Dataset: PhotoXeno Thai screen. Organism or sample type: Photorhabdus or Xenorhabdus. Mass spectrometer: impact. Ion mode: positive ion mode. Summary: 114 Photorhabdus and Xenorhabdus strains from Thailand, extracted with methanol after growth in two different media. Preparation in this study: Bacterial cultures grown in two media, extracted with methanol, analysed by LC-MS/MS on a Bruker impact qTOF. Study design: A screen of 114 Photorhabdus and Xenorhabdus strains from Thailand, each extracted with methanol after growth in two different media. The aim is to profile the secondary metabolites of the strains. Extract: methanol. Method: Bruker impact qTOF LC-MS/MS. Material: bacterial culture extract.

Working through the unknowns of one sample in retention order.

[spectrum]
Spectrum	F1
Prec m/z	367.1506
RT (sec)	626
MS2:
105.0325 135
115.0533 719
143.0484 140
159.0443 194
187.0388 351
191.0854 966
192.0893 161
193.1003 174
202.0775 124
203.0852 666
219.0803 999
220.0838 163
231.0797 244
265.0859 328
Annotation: Likely formula C22H22O5 ([M+H]+, ion C22H23O5+).
Peak assignments: 105.0325 C7H5O+; 115.0533 C9H7+; 143.0484 C10H7O+; 159.0443 C10H7O2+; 187.0388 C11H7O3+; 191.0854 C15H11+; 193.1003 C15H13+; 203.0852 C16H11+; 219.0803 C16H11O+; 231.0797 C17H11O+; 265.0859 C17H13O3+

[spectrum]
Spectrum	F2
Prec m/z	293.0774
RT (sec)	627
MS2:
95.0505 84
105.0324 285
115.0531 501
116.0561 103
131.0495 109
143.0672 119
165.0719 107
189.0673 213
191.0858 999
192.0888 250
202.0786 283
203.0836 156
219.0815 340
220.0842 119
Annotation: Likely formula C18H12O4 ([M+H]+, ion C18H13O4+).
Peak assignments: 95.0505 C6H7O+; 105.0324 C7H5O+; 115.0531 C9H7+; 131.0495 C9H7O+; 189.0673 C15H9+; 191.0858 C15H11+; 203.0836 C16H11+; 219.0815 C16H11O+
Possible structures for C18H12O4 [M+H]+ (probability): O=C1OC(=O)C2C1C1OC2(c2ccccc2)c2ccccc21 0.17; Ralfuranone I, O=C(O)C1=C(c2ccccc2)C(=Cc2ccccc2)C(=O)O1 0.14; 3,6-diphenylcyclohexane-1,2,4,5-tetrone, O=C1C(=O)C(c2ccccc2)C(=O)C(=O)C1c1ccccc1 0.04; none of these 0.65

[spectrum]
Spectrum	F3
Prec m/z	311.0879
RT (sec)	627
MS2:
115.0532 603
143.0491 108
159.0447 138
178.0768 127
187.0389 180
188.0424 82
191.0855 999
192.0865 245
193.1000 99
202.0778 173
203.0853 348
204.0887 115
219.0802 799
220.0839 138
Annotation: Ion formula probably C18H15O5+. Another ion of the same compound would help confirm this.
Peak assignments: 115.0532 C9H7+; 143.0491 C10H7O+; 159.0447 C10H7O2+; 187.0389 C11H7O3+; 191.0855 C15H11+; 193.1000 C15H13+; 203.0853 C16H11+; 219.0802 C16H11O+

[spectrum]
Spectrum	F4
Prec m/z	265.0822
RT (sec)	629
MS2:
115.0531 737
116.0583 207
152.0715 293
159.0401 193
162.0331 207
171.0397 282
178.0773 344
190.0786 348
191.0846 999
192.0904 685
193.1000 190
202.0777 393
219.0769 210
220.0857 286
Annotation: Ion formula probably C17H13O3+.
Peak assignments: 115.0531 C9H7+; 191.0846 C15H11+; 193.1000 C15H13+; 219.0769 C16H11O+

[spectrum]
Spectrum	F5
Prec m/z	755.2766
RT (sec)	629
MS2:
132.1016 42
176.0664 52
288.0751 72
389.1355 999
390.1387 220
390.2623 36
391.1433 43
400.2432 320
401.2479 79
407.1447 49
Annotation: Candidate ion formulas, none certain: C29H47N4O19+ 0.09.

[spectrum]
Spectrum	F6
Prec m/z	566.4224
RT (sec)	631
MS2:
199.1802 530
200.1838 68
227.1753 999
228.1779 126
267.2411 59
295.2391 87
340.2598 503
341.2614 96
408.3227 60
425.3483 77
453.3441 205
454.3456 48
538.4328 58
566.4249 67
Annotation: Tentatively Viscumamide, CCC(C)C1NC(=O)C(CC(C)C)NC(=O)C(C(C)CC)NC(=O)C(CC(C)C)NC(=O)C(CC(C)C)NC1=O or a related isomer (C30H55N5O5, [M+H]+). Likely class: Carboxylic acids and derivatives.
Peak assignments: 199.1802 C11H23N2O+; 227.1753 C12H23N2O2+; 267.2411 C16H31N2O+; 340.2598 C18H34N3O3+; 538.4328 C29H56N5O4+; 566.4249 C30H56N5O5+ precursor
Possible structures for C30H55N5O5 [M+H]+ (probability): CC(C)CC1NC(=O)C(CC(C)C)NC(=O)C(CC(C)C)NC(=O)C(CC(C)C)NC(=O)C(CC(C)C)NC1=O 0.19; Viscumamide, CCC(C)C1NC(=O)C(CC(C)C)NC(=O)C(C(C)CC)NC(=O)C(CC(C)C)NC(=O)C(CC(C)C)NC1=O 0.13; Clavatustide C, CCC(C)C1NC(=O)C(CC(C)C)NC(=O)C(CC(C)C)NC(=O)C(CC(C)C)NC(=O)C(C(C)CC)NC1=O 0.07; Cyclo-(L-Ile-Leu-Leu-Leu-Leu), CCC(C)C1NC(=O)C(CC(C)C)NC(=O)C(CC(C)C)NC(=O)C(CC(C)C)NC(=O)C(CC(C)C)NC1=O 0.07; none of these 0.54

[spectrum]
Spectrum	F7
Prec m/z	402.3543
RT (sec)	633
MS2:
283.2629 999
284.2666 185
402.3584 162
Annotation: [M]+ of C23H48NO4; probably 2-hexadecanoyloxyethyl-bis(2-hydroxyethyl)-methylazanium, CCCCCCCCCCCCCCCC(=O)OCC[N+](C)(CCO)CCO or a near isomer.
Peak assignments: 283.2629 C18H35O2+; 402.3584 C23H48NO4+ precursor
Possible structures (probability): 2-hexadecanoyloxyethyl-bis(2-hydroxyethyl)-methylazanium, CCCCCCCCCCCCCCCC(=O)OCC[N+](C)(CCO)CCO as [M]+ 0.70; 2-[2-[2-(methylamino)ethoxy]ethoxy]ethyl hexadecanoate, CCCCCCCCCCCCCCCC(=O)OCCOCCOCCNC as [M+H]+ 0.05; none of these 0.25

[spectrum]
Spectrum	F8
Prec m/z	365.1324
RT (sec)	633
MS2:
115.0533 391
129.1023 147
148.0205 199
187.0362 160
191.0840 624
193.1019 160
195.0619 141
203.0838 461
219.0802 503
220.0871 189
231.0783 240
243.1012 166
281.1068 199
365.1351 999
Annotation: Neutral losses: C6H10O5 to 203.0838.

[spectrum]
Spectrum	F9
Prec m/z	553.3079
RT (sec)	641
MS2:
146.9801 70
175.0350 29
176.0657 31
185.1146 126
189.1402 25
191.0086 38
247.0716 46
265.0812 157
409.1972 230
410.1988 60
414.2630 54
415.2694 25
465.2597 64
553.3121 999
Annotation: [M+Na]+ of C24H51O10P; best candidate, uncertain: tris[2-(2-butoxyethoxy)ethyl] phosphate, CCCCOCCOCCOP(=O)(OCCOCCOCCCC)OCCOCCOCCCC. Likely class: Organic phosphoric acids and derivatives.
Peak assignments: 146.9801 C2H5NaO4P+; 415.2694 C22H39O7+; 553.3121 C24H51NaO10P+ precursor
Possible structures for C24H51O10P [M+Na]+ (probability): tris[2-(2-butoxyethoxy)ethyl] phosphate, CCCCOCCOCCOP(=O)(OCCOCCOCCCC)OCCOCCOCCCC 0.68; none of these 0.32

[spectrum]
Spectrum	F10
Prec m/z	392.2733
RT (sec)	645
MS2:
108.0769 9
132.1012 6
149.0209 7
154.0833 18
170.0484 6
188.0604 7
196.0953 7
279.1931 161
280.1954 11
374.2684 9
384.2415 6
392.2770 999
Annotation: Ion formula probably C21H39NNaO4+. Another ion of the same compound would help confirm this.
Peak assignments: 108.0769 C5H11NNa+; 154.0833 C6H13NNaO2+; 374.2684 C21H37NNaO3+; 392.2770 C21H39NNaO4+ precursor

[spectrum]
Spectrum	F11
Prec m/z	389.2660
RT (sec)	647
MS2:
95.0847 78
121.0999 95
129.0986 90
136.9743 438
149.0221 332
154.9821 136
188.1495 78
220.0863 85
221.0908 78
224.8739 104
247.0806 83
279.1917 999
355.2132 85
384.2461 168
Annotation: Ion formula probably C24H37O4+.
Peak assignments: 95.0847 C7H11+; 121.0999 C9H13+; 149.0221 C8H5O3+; 279.1917 C17H27O3+
Possible structures for C24H36O4 [M+H]+ (probability): 2-[(E)-hexadec-9-enoxy]carbonylbenzoic acid, CCCCCCC=CCCCCCCCCOC(=O)c1ccccc1C(=O)O 0.06; 2-[(E)-hexadec-8-enoxy]carbonylbenzoic acid, CCCCCCCC=CCCCCCCCOC(=O)c1ccccc1C(=O)O 0.06; C=C(C)COC(=O)c1ccccc1C(=O)OCCCCCCCCCCCC 0.04; 2-[(E)-hexadec-7-enoxy]carbonylbenzoic acid, CCCCCCCCC=CCCCCCCOC(=O)c1ccccc1C(=O)O 0.04; 2-[(E)-hexadec-10-enoxy]carbonylbenzoic acid, CCCCCC=CCCCCCCCCCOC(=O)c1ccccc1C(=O)O 0.04; none of these 0.76

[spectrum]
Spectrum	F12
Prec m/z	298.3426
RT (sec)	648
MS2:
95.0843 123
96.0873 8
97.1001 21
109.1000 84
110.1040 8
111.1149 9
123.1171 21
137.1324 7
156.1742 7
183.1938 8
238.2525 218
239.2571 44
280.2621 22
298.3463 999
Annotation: By mass alone: 97.1001 C7H13+.

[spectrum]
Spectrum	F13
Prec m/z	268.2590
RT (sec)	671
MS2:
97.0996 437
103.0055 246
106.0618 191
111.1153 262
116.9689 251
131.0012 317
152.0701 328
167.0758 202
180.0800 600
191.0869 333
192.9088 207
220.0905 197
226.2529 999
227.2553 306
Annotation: Ion formula probably C17H34NO+. A better scan would help confirm this. Much of the strong signal is not assigned to this ion.

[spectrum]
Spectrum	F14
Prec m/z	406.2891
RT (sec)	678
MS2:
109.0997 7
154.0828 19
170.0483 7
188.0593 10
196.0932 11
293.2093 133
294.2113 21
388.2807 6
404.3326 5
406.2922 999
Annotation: Likely formula C22H41NO4 ([M+Na]+, ion C22H41NNaO4+). Likely class: Carboxylic acids and derivatives. Another ion of the same compound would help confirm this.
Peak assignments: 154.0828 C6H13NNaO2+; 196.0932 C8H15NNaO3+; 388.2807 C22H39NNaO3+; 406.2922 C22H41NNaO4+ precursor

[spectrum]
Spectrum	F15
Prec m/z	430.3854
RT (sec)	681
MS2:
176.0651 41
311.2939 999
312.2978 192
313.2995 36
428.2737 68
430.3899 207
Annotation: Tentatively bis(2-hydroxyethyl)-methyl-(2-octadecanoyloxyethyl)azanium, CCCCCCCCCCCCCCCCCC(=O)OCC[N+](C)(CCO)CCO or a related isomer (C25H52NO4, [M]+).
Peak assignments: 311.2939 C20H39O2+; 430.3899 C25H52NO4+ precursor
Possible structures (probability): bis(2-hydroxyethyl)-methyl-(2-octadecanoyloxyethyl)azanium, CCCCCCCCCCCCCCCCCC(=O)OCC[N+](C)(CCO)CCO as [M]+ 0.62; 2-(2-prop-2-enoxyethoxy)ethyl octadecanoate, C=CCOCCOCCOC(=O)CCCCCCCCCCCCCCCCC as [M+NH4]+ 0.04; 2-[2-[2-(methylamino)ethoxy]ethoxy]ethyl octadecanoate, CCCCCCCCCCCCCCCCCC(=O)OCCOCCOCCNC as [M+H]+ 0.03; none of these 0.31
